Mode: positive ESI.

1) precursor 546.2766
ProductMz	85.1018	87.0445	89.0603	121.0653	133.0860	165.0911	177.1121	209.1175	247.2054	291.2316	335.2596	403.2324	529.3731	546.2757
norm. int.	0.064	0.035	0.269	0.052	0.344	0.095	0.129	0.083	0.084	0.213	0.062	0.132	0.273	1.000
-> Low-mass fragments fit 133.0860 C6H13O3+, 121.0653 C8H9O+, 89.0603 C4H9O2+, 87.0445 C4H7O2+, 85.1018 C6H13+. Often a marker: 133.0860 (polyethylene glycol unit), 89.0603 (polyethylene glycol unit); isomers are possible. RT 7.3 min.

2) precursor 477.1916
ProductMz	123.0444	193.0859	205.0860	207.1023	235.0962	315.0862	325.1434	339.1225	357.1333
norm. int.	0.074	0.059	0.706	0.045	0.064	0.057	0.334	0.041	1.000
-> Candidate ion formulas, none certain: C28H29O7+ (score 0.70, explains 100%). Assuming C28H29O7+: fragment formulas: 357.1333 C20H21O6+, 339.1225 C20H19O5+, 325.1434 C20H21O4+, 315.0862 C17H15O6+, 235.0962 C13H15O4+, 207.1023 C12H15O3+, 205.0860 C12H13O3+, 193.0859 C11H13O3+, 123.0444 C7H7O2+. RT 7.3 min.

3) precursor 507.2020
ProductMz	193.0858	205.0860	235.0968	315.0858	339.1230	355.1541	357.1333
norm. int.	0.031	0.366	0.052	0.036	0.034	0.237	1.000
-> [M+H]+ of C29H30O8, probably Piperaduncin B, COC(=O)c1ccc(O)c(C2c3c(OC)cc(O)c(C(=O)CCc4ccccc4)c3OC2C(C)(C)O)c1. RT 7.3 min.
Possible structures for C29H30O8 [M+H]+ (probability): Piperaduncin B, COC(=O)c1ccc(O)c(C2c3c(OC)cc(O)c(C(=O)CCc4ccccc4)c3OC2C(C)(C)O)c1 0.70; not listed 0.30
Fragment ions: 357.1333: C20H21O6+ (C9H10O2 lost); 355.1541: C21H23O5+ from *C1c2c(OC)cc(O)c(C(=O)CCc3ccccc3)c2OC1C(C)(C)O; 235.0968: C13H15O4+; 205.0860: C12H13O3+

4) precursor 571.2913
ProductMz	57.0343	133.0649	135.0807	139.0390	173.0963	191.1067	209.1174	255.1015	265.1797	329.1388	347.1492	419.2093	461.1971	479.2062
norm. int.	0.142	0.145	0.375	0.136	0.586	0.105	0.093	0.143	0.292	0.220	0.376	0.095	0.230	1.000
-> Low-mass fragments fit 139.0390 C7H7O3+, 135.0807 C9H11O+, 57.0343 C3H5O+. RT 7.3 min.

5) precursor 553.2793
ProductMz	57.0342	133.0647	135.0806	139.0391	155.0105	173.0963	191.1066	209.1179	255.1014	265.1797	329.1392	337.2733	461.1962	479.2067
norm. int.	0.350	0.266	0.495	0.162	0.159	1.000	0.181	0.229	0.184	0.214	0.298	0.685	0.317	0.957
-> Candidate ion formulas, none certain: C32H41O8+ (score 0.74, explains 91%). Assuming C32H41O8+: fragments: 479.2067 C28H31O7+, 329.1392 C19H21O5+, 265.1797 C16H25O3+, 255.1014 C16H15O3+, 209.1179 C12H17O3+, 191.1066 C12H15O2+, 173.0963 C12H13O+, 139.0391 C7H7O3+, 135.0806 C9H11O+, 133.0647 C9H9O+, 57.0342 C3H5O+. RT 7.3 min.

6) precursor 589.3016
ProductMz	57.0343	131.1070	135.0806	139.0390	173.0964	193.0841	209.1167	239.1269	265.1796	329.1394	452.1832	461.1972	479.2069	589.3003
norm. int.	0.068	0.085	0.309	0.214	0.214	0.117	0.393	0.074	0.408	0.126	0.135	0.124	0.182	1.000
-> Low-mass fragments fit 135.0806 C9H11O+, 131.1070 C7H15O2+, 57.0343 C3H5O+. RT 7.3 min.

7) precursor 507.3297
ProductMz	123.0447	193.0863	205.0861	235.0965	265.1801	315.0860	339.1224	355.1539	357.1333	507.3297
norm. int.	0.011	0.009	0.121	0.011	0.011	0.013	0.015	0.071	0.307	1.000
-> The ion is C27H48NaO7+. This ion alone may not settle the call. RT 7.3 min.

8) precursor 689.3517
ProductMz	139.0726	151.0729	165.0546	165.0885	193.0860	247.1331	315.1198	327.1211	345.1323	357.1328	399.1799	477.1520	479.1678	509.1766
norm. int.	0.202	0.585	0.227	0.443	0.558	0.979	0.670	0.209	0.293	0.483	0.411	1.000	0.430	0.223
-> Unknown. RT 7.3 min.

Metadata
Organism or sample type: Pinus banksiana
Acquired on: Orbitrap Fusion
Material: leaf
Setting: botanical garden, adult live plants
Project: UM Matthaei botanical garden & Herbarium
